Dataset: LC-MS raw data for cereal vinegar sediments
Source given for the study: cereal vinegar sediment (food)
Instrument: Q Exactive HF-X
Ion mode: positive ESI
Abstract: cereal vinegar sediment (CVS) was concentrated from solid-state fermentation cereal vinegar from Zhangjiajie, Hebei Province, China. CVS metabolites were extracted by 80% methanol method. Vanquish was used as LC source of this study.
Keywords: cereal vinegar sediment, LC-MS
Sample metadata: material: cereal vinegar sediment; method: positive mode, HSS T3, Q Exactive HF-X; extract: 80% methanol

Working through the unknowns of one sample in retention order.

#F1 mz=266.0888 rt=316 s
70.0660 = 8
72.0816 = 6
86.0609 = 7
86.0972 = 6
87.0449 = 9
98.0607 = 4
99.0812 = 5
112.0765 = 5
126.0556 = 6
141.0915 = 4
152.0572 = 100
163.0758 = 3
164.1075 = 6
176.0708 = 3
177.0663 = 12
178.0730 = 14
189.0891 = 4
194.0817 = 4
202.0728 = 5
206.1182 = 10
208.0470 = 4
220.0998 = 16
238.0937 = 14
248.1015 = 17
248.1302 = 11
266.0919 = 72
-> Fragments with one fitting formula: 126.0556 C6H8NO2+, 87.0449 C4H7O2+, 86.0609 C4H8NO+, 72.0816 C4H10N+, 70.0660 C4H8N+.

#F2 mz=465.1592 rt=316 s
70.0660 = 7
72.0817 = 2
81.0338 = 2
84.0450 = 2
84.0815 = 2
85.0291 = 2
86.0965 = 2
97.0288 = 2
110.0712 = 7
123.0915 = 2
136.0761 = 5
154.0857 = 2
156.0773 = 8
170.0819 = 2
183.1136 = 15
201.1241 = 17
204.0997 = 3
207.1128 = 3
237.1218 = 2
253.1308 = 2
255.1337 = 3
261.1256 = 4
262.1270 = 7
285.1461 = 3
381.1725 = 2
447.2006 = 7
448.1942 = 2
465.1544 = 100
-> Fragments with one fitting formula: 170.0819 C8H12NO3+, 156.0773 C6H10N3O2+, 136.0761 C8H10NO+, 97.0288 C5H5O2+, 86.0965 C5H12N+, 85.0291 C4H5O2+, 84.0815 C5H10N+, 84.0450 C4H6NO+, 81.0338 C5H5O+, 70.0660 C4H8N+. Commonly read as 136.0761 (tyrosine immonium), 70.0660 (proline immonium), though other structures fit.

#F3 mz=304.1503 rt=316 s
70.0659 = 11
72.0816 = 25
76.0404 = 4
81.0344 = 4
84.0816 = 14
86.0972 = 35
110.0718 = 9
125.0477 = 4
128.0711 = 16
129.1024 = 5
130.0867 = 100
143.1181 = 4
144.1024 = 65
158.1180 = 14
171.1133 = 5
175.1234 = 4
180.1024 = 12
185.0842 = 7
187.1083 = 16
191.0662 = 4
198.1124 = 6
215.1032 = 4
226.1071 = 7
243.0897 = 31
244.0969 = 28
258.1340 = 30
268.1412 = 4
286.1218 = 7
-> Ion formula probably C12H22N3O6+. Class: Carboxylic acids and derivatives.
Peaks:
  70.0659 C4H8N+
  72.0816 C4H10N+
  84.0816 C5H10N+
  86.0972 C5H12N+
  110.0718 C5H8N3+
  128.0711 C6H10NO2+
  129.1024 C6H13N2O+
  130.0867 C6H12NO2+
  143.1181 C7H15N2O+
  144.1024 C7H14NO2+
  158.1180 C8H16NO2+
  171.1133 C8H15N2O2+
  175.1234 C11H15N2+
  180.1024 C10H14NO2+
  187.1083 C8H15N2O3+
  191.0662 C6H11N2O5+

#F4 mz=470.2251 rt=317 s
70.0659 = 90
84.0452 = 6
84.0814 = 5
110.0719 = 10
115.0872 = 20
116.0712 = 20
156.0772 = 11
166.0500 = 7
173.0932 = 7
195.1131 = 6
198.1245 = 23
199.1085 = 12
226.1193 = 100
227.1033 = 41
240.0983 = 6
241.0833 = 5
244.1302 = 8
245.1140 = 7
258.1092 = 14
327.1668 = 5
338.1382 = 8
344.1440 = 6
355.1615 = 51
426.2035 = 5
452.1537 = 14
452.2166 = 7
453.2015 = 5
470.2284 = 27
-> Ion formula probably C20H32N5O8+.
Peaks:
  70.0659 C4H8N+
  84.0452 C4H6NO+
  84.0814 C5H10N+
  110.0719 C5H8N3+
  115.0872 C5H11N2O+
  116.0712 C5H10NO2+
  156.0772 C6H10N3O2+
  166.0500 C8H8NO3+
  173.0932 C7H13N2O3+
  195.1131 C10H15N2O2+
  198.1245 C9H16N3O2+
  199.1085 C9H15N2O3+
  226.1193 C10H16N3O3+
  227.1033 C10H15N2O4+
  240.0983 C10H14N3O4+
  241.0833 C10H13N2O5+
  244.1302 C10H18N3O4+
  245.1140 C10H17N2O5+
  258.1092 C10H16N3O5+
  327.1668 C14H23N4O5+
  452.2166 C20H30N5O7+
  453.2015 C20H29N4O8+
  470.2284 C20H32N5O8+ precursor

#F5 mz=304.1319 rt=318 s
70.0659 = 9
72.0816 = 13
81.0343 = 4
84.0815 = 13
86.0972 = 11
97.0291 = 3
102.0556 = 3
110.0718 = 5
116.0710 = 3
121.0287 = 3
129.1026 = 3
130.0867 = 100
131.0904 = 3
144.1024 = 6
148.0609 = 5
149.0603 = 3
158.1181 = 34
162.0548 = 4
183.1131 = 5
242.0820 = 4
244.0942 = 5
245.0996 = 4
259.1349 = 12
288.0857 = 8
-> Ranked ion formulas (unconfirmed): C12H22N3O4S+ (73% of fragment height). The first would be C12H21N3O4S as [M+H]+. If C12H22N3O4S+: assigned ions: 183.1131 C9H15N2O2+, 158.1181 C8H16NO2+, 148.0609 C5H10NO4+, 144.1024 C7H14NO2+, 130.0867 C6H12NO2+, 110.0718 C5H8N3+, 86.0972 C5H12N+, 84.0815 C5H10N+, 81.0343 C5H5O+, 72.0816 C4H10N+, 70.0659 C4H8N+.

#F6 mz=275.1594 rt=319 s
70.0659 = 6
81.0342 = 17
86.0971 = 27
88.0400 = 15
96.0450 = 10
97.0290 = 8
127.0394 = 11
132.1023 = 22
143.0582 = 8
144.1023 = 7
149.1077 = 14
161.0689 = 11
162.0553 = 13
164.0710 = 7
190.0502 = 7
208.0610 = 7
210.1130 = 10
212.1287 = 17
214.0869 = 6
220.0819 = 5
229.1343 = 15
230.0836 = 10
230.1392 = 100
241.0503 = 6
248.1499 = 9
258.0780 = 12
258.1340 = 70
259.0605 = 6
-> Ion formula probably C12H23N2O5+. This ion alone may not settle the call.
Peaks:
  70.0659 C4H8N+
  81.0342 C5H5O+
  86.0971 C5H12N+
  88.0400 C3H6NO2+
  96.0450 C5H6NO+
  97.0290 C5H5O2+
  127.0394 C6H7O3+
  132.1023 C6H14NO2+
  144.1023 C7H14NO2+
  149.1077 C9H13N2+
  162.0553 C9H8NO2+
  164.0710 C9H10NO2+
  210.1130 C11H16NO3+
  212.1287 C11H18NO3+
  230.1392 C11H20NO4+
  248.1499 C11H22NO5+
  258.1340 C12H20NO5+

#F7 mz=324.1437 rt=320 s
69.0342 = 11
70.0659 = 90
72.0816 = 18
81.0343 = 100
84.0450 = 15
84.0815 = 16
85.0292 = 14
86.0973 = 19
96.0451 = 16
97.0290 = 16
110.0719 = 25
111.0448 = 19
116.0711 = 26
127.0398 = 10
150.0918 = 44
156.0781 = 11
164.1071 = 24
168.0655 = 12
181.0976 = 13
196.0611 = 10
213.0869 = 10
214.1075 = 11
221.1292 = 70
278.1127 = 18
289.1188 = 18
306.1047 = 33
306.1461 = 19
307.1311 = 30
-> Ion formula probably C16H22NO6+. This ion alone may not settle the call.
Peaks:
  69.0342 C4H5O+
  70.0659 C4H8N+
  72.0816 C4H10N+
  81.0343 C5H5O+
  84.0450 C4H6NO+
  84.0815 C5H10N+
  85.0292 C4H5O2+
  86.0973 C5H12N+
  96.0451 C5H6NO+
  97.0290 C5H5O2+
  111.0448 C6H7O2+
  116.0711 C5H10NO2+
  127.0398 C6H7O3+
  150.0918 C9H12NO+
  164.1071 C10H14NO+
  168.0655 C8H10NO3+
  196.0611 C9H10NO4+
  214.1075 C10H16NO4+

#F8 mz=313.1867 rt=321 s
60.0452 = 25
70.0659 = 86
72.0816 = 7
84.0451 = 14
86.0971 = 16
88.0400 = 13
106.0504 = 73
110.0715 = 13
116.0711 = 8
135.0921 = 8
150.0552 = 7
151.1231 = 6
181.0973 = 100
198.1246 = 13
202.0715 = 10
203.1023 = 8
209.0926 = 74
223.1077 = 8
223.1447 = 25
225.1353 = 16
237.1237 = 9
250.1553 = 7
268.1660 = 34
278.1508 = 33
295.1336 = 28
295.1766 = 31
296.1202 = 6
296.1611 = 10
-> Mass differences fit H2O to 295.1766, H2O + NH3 to 278.1508, CH3NO to 268.1660. Fragments with one fitting formula: 150.0552 C8H8NO2+, 135.0921 C8H11N2+, 116.0711 C5H10NO2+, 110.0715 C5H8N3+, 106.0504 C3H8NO3+, 88.0400 C3H6NO2+, 86.0971 C5H12N+, 84.0451 C4H6NO+, 72.0816 C4H10N+, 70.0659 C4H8N+, 60.0452 C2H6NO+. Commonly read as 86.0971 (leucine or isoleucine immonium), 70.0659 (proline immonium), though other structures fit.
